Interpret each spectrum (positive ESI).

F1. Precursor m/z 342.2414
229.1550[999] C11H21N2O3+
342.2395[479] C17H32N3O4+ (precursor)
120.0811[326] C8H10N+
133.0897[268]
116.0719[191] C5H10NO2+
167.0846[163] C13H11+
159.0999[160]
177.1126[156]
324.2247[150]
169.0680[121]
289.1785[121]
155.1009[118]
230.1589[112]
340.1911[112]
212.1588[109]
332.6627[109]
136.0789[105]
159.0825[105]
295.1695[105]
169.1342[102] C9H17N2O+
223.1054[102]
263.0556[102]
147.1148[99]
175.1246[99] C11H15N2+
238.0758[96]
340.6523[96]
194.1183[93] C11H16NO2+
128.0625[89]
175.1527[89]
205.1014[89]
303.1309[89]
113.0226[86] C5H5O3+
173.1225[86]
226.2007[86]
302.0844[86]
324.0826[83]
Which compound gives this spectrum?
Likely diprotin A, CCC(C)C(N)C(=O)N1CCCC1C(=O)NC(C(=O)O)C(C)CC or a close isomer (C17H31N3O4, [M+H]+). Class: Carboxylic acids and derivatives. This scan alone may not settle the call. Eluted at 3.3 min.
Chance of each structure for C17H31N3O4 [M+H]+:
  diprotin A, CCC(C)C(N)C(=O)N1CCCC1C(=O)NC(C(=O)O)C(C)CC, p=0.29
  Leu-Pro-Ile, CCC(C)C(NC(=O)C1CCCN1C(=O)C(N)CC(C)C)C(=O)O, p=0.06
  Ile-Pro-Leu, CCC(C)C(N)C(=O)N1CCCC1C(=O)NC(CC(C)C)C(=O)O, p=0.03
  Leu-Pro-Leu, CC(C)CC(N)C(=O)N1CCCC1C(=O)NC(CC(C)C)C(=O)O, p=0.03
  not listed, p=0.59

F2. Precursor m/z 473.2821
229.1570[999]
473.2757[299] C22H41N4O5S+ (precursor)
130.0507[285] C5H8NO3+
86.0969[270] C5H12N+
263.1385[222] C14H19N2O3+
120.0820[220] C8H10N+
217.1356[200]
215.1412[134] C10H19N2O3+
358.2166[123]
213.1614[111] C11H21N2O2+
455.2083[95]
227.1727[88]
173.1312[85] C13H17+
245.1306[80]
383.2608[80]
443.7649[80]
131.0527[77]
200.1364[73]
230.1597[73]
453.1361[73]
166.0866[70] C9H12NO2+
185.1321[70] C14H17+
314.2151[70]
471.2111[65]
471.5576[65]
219.0619[64]
255.1296[64]
413.1960[64]
175.1260[58] C8H19N2S+
463.1916[58]
247.1362[57] C12H23O3S+
298.1392[57] C13H20N3O5+
424.1181[57]
87.0492[55]
112.0862[55] C5H10N3+
157.0801[55] C7H13N2S+
Identity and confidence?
Ion C22H41N4O5S+, likely [M+H]+ of C22H40N4O5S; structure open. This scan alone may not settle the call. Eluted at 3.2 min.

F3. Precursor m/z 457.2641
215.1420[999]
342.2026[669] C16H28N3O5+
457.2644[522] C21H37N4O7+ (precursor)
243.1382[501] C16H19O2+
455.2311[328]
200.1430[275] C14H18N+
86.0964[212] C5H12N+
229.1590[205] C16H21O+
116.0686[191]
257.1426[191]
143.1161[181]
324.1940[170] C16H26N3O4+
213.1252[163] C10H17N2O3+
120.0828[160]
197.1270[155] C10H17N2O2+
377.2104[152] C20H29N2O5+ (CH8N2O2 lost)
188.1087[147] C12H14NO+
203.1187[147] C12H15N2O+
219.0623[136] C7H11N2O6+
171.0726[129]
326.1801[129]
230.0789[123]
130.0591[121]
455.1701[121]
127.0877[115] C6H11N2O+
393.8600[107]
79.0545[105] C6H7+
455.7081[105]
348.6812[102]
348.1304[100]
211.1449[97] C11H19N2O2+
259.1075[97]
284.1543[97]
442.4801[97]
202.0617[94] C10H8N3O2+
357.2187[94]
Best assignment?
Best ion formula, uncertain: C21H37N4O7+. This scan alone may not settle the call. Eluted at 3.2 min.

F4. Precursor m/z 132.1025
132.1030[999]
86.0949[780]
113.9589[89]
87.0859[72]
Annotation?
The ion is C6H14NO2+. This scan alone may not settle the call. Eluted at 3.1 min.

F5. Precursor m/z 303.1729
180.1040[999] C10H14NO2+
124.0778[363]
301.1173[264]
303.1768[191]
284.1526[159]
172.0996[140]
181.1086[130]
130.0663[121] C9H8N+
141.0922[121] C8H13O2+
159.1176[118] C12H15+
95.0861[111] C7H11+
294.1294[105]
125.0797[102]
189.1128[102]
260.9761[102]
286.2753[102]
84.0777[99]
140.0286[95]
113.0546[92]
177.0844[92]
185.0797[92]
229.1411[92]
248.1815[92]
256.0986[92]
158.1009[89]
217.0741[89]
220.1014[89]
222.1435[89]
259.0903[89]
81.0677[86]
128.9849[86]
174.1182[86]
194.1148[86]
215.1431[86] C15H19O+ (C2H4N2O2 lost)
242.0866[86]
283.2628[86]
Identity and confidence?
Ion C17H23N2O3+, likely [M+H]+ of C17H22N2O3; structure open. This scan alone may not settle the call. Eluted at 3.3 min.

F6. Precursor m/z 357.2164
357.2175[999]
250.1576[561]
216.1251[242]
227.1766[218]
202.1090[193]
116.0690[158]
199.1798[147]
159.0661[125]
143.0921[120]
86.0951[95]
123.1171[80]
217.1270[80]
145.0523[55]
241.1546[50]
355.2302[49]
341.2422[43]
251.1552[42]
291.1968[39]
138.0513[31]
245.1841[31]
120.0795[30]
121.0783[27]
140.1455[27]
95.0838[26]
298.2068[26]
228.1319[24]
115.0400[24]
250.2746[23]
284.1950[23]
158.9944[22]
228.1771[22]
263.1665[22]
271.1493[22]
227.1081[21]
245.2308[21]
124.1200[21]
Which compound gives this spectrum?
Small ions: 123.1171 C9H15+, 86.0951 C5H12N+. Often a marker: 86.0951 (leucine or isoleucine immonium); isomers are possible. No confident formula. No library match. Eluted at 3.2 min.

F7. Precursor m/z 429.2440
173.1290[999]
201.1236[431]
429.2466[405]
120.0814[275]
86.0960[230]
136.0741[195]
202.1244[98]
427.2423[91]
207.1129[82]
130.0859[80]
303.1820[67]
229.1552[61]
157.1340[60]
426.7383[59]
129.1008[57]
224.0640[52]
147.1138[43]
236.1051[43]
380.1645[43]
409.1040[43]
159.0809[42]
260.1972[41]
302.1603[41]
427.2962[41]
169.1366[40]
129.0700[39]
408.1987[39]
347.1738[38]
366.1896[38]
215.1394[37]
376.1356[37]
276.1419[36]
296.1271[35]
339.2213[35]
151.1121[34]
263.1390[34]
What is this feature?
Small ions: 120.0814 C8H10N+, 86.0960 C5H12N+. Often a marker: 120.0814 (phenylalanine immonium), 86.0960 (leucine or isoleucine immonium); isomers are possible. No confident formula. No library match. Eluted at 3.3 min.

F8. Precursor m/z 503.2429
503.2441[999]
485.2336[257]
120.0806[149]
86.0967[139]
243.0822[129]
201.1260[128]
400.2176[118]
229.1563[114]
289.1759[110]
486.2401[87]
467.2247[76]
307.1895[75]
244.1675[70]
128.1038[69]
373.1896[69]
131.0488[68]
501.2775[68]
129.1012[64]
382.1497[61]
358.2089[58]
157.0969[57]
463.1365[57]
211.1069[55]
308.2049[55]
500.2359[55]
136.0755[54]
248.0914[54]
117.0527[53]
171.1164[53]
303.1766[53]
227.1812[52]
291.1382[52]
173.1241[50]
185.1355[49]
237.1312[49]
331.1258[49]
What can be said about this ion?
Precursor loses H2O to 485.2336. Small ions: 86.0967 C5H12N+. Often a marker: 86.0967 (leucine or isoleucine immonium); isomers are possible. Ranked ion formulas (unconfirmed): C23H39N2O8S+, score 0.23; C26H35N2O8+, score 0.08. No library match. Eluted at 3.3 min.

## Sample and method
Source: Mus musculus
Mass spectrometer: maXis
Preparation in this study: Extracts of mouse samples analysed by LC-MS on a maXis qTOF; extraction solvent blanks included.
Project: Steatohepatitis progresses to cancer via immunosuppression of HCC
Keywords: HCC, NAFLD, NASH
